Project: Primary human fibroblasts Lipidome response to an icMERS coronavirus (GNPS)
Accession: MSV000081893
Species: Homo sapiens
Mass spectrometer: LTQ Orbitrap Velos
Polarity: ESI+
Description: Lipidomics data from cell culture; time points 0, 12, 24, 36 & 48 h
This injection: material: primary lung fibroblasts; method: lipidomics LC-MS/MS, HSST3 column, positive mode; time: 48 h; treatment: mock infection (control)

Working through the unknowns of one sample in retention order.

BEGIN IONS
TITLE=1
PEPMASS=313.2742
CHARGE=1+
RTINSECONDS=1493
95.0856 11 C7H11+
97.1013 4 C7H13+
103.0754 2 C5H11O2+
109.1013 8 C8H13+
111.1169 1 C8H15+
117.0910 1 C6H13O2+
123.1169 5 C9H15+
125.1326 1 C9H17+
135.1170 1 C10H15+
137.1324 2 C10H17+
151.1480 1 C11H19+
165.1637 1 C12H21+
221.2261 1 C16H29+
239.2369 4 C16H31O+
255.2872 1
257.2473 12 C16H33O2+
268.2718 1
313.2737 100 C19H37O3+ precursor
END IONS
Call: Probably MG 16:0, C19H38O4, as [M+H-H2O]+.

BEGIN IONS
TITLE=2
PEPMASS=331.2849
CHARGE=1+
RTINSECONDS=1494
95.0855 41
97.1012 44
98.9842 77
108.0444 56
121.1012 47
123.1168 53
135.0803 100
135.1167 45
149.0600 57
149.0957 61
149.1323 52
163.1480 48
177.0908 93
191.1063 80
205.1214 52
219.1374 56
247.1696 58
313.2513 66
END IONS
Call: Tentative composition C19H39O4+.

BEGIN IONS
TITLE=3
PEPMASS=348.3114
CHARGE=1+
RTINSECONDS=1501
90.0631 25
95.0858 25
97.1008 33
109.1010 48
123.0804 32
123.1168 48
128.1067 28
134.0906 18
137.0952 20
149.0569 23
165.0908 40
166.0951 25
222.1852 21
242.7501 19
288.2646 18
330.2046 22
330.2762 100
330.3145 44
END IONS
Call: By mass alone: 123.1168 C9H15+, 109.1010 C8H13+, 97.1008 C7H13+, 95.0858 C7H11+. Candidate ion formulas, none certain: C19H42NO4+ (score 0.16, explains 60%). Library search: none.

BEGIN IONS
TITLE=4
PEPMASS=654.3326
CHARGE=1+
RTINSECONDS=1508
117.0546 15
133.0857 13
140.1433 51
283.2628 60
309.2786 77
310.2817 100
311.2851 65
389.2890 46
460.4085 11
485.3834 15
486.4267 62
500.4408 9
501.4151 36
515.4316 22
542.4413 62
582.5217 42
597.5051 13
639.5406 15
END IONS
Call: By mass alone: 140.1433 C9H18N+, 117.0546 C5H9O3+. Formula: undetermined. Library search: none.

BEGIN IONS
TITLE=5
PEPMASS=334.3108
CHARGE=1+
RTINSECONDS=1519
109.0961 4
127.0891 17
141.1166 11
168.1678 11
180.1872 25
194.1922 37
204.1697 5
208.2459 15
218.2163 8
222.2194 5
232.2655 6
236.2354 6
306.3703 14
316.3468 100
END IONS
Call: Tentative composition C22H40NO+. Much of the strong signal is not assigned to this ion.

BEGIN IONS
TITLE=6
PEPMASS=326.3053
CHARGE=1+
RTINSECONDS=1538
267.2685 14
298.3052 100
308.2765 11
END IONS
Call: Composition C20H40NO2+; not identified further. Much of the strong signal is not assigned to this ion.

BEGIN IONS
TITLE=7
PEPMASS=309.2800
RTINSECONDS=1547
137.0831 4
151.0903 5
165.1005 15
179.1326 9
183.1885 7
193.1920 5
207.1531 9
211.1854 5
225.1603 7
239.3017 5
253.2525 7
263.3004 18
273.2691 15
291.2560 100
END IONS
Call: Composition C20H37O2+; not identified further. This scan alone may not settle the call. Much of the strong signal is not assigned to this ion.

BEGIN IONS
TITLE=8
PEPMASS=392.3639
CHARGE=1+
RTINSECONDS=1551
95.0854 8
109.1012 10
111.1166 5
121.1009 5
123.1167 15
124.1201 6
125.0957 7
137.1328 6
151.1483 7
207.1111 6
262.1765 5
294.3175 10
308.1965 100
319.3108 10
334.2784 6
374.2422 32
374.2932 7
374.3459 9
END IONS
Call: By mass alone: 151.1483 C11H19+, 137.1328 C10H17+, 123.1167 C9H15+, 121.1009 C9H13+, 111.1166 C8H15+, 109.1012 C8H13+, 95.0854 C7H11+. Formula: undetermined. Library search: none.

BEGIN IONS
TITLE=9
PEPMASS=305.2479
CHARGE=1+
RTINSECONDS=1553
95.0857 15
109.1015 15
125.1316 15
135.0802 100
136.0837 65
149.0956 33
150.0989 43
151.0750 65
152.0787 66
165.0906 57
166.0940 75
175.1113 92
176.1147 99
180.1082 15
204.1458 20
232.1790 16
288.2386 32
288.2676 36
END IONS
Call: Composition C20H33O2+; not identified further.

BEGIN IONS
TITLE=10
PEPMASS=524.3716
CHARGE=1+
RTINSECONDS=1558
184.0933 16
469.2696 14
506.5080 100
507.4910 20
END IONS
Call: Composition C26H55NO7P+; not identified further. This scan alone may not settle the call. Much of the strong signal is not assigned to this ion.

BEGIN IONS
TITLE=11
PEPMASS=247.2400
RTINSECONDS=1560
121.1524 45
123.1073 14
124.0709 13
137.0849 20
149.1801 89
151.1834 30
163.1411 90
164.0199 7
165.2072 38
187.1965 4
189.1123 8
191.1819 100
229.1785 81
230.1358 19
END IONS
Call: Tentative composition C18H31+. This scan alone may not settle the call. Much of the strong signal is not assigned to this ion.

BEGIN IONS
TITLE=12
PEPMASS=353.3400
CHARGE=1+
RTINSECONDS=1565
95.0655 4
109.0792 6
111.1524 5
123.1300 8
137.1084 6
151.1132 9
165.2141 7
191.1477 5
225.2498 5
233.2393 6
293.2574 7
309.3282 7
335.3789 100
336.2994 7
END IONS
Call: Composition C23H45O2+; not identified further. This scan alone may not settle the call. Much of the strong signal is not assigned to this ion.

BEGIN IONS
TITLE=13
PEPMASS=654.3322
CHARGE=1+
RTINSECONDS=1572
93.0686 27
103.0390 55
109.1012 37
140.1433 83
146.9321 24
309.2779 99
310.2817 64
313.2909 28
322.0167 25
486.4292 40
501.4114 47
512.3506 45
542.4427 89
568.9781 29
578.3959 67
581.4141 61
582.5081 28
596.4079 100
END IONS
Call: By mass alone: 140.1433 C9H18N+, 109.1012 C8H13+, 103.0390 C4H7O3+. Formula: undetermined. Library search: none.

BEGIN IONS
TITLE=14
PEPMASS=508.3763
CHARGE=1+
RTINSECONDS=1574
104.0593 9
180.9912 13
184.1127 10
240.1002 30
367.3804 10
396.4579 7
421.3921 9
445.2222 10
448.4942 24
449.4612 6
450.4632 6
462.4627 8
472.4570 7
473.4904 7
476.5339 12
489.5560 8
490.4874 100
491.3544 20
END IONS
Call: Tentative composition C26H55NO6P+.

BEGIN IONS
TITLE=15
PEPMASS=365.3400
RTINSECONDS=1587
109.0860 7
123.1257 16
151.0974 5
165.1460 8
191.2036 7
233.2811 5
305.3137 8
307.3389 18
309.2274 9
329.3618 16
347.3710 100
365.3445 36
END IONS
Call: Composition C24H45O2+; not identified further. This scan alone may not settle the call. Much of the strong signal is not assigned to this ion.
